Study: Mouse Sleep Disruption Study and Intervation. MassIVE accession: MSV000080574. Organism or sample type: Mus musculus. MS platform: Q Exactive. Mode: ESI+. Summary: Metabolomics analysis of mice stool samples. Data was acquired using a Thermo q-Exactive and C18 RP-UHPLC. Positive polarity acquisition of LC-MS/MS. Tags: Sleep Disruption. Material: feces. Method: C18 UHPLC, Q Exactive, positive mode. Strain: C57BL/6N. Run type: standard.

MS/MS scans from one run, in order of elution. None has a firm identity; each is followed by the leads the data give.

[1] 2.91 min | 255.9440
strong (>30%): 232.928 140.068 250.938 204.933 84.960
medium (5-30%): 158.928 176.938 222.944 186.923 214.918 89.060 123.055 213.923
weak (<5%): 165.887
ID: Likely inorganic or metal-containing ion. Estimated probability 0.80.

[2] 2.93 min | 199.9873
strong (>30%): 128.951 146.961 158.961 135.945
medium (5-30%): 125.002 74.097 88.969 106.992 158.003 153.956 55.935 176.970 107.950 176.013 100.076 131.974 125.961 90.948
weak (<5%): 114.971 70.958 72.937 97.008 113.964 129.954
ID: Likely inorganic or metal-containing ion. Estimated probability 0.80.

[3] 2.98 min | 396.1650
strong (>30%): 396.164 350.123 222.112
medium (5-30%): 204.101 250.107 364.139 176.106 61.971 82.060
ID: Ion formula probably C19H26NO8+. Estimated probability 0.57.
Peak formulas, by exact mass: 176.106 C11H14NO+; 204.101 C12H14NO2+; 222.112 C12H16NO3+; 250.107 C13H16NO4+; 350.123 C17H20NO7+ (loss of C2H6O); 364.139 C18H22NO7+ (loss of CH4O); 396.164 C19H26NO8+ precursor
